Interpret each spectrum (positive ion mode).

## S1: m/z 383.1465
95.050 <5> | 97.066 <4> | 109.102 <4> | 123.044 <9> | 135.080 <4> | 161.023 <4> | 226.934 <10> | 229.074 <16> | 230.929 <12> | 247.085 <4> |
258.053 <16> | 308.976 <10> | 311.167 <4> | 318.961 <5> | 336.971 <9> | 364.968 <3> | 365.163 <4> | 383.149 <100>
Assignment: Ion formula probably C20H24NaO6+. RT 373 s.

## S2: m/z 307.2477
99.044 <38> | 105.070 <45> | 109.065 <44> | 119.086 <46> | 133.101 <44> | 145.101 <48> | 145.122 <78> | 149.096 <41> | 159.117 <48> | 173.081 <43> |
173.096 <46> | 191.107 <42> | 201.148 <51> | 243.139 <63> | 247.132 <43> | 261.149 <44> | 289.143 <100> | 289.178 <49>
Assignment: Ion formula probably C16H35O5+. The call may need more than this one scan. RT 375 s.

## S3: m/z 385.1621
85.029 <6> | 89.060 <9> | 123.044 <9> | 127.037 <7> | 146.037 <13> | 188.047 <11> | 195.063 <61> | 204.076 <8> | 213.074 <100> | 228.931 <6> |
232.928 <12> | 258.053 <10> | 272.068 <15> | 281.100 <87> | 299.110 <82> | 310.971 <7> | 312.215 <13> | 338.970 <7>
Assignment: By mass alone: 123.044 C7H7O2+, 89.060 C4H9O2+, 85.029 C4H5O2+. RT 379 s.

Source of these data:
Source given for the study: environmental samples
Acquired on: Q Exactive
Preparation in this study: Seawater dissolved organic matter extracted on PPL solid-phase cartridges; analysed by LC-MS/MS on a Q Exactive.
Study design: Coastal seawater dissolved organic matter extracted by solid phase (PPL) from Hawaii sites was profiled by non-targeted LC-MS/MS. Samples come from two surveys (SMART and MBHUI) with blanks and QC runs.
Setting: coastal survey (MBHUI)
Material: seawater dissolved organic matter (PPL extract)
Extract: PPL solid phase extraction
Study: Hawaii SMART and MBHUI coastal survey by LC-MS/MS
Tags: DOM, Hawaii, Non-targeted LC-MS/MS
Repository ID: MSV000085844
